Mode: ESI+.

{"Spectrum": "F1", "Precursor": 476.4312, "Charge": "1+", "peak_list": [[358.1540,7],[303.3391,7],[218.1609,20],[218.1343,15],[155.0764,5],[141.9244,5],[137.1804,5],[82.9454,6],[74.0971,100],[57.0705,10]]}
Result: Ion formula probably C27H58NO5+. This scan alone may not settle the call. Estimated probability 0.70. Eluted at 692 s.
Peaks:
  m/z 57.0705 C4H9+

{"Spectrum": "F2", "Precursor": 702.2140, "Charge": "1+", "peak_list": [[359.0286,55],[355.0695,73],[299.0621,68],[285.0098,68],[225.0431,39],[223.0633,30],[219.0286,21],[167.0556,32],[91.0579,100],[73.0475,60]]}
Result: Likely siloxane background ion. Estimated probability 0.95. Eluted at 689 s.

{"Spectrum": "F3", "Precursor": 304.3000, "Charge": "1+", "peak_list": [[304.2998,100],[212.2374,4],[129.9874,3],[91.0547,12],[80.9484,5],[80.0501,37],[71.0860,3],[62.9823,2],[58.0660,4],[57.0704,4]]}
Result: Likely Benzododecinium, CCCCCCCCCCCC[N+](C)(C)Cc1ccccc1 or a close isomer (C21H38N, [M]+). Estimated probability 0.70. Eluted at 691 s.
Peaks:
  m/z 57.0704 C4H9+
  m/z 58.0660 C3H8N+
  m/z 71.0860 C5H11+
  m/z 80.0501 C5H6N+
  m/z 91.0547 C7H7+
  m/z 212.2374 C14H30N+ (C7H8 lost)
  m/z 304.2998 precursor
Candidates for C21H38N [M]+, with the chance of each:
  Benzododecinium, CCCCCCCCCCCC[N+](C)(C)Cc1ccccc1, p=70%
  Cetylpyridinium, CCCCCCCCCCCCCCCC[n+]1ccccc1, p=6%
  not listed, p=24%

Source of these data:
Source given for the study: environmental samples
Acquired on: Q Exactive
Preparation in this study: PPL solid-phase extraction of seawater DOM; stored at -80 C for two months; untargeted LC-MS/MS in positive mode on Q Exactive.
Method: LC-MS/MS positive mode, Q Exactive
Material: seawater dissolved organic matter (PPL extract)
Setting: shipboard incubation experiment
Data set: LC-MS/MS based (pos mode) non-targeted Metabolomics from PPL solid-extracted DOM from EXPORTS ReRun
Tags: dom, EXPORTS, Marine Metabolomics
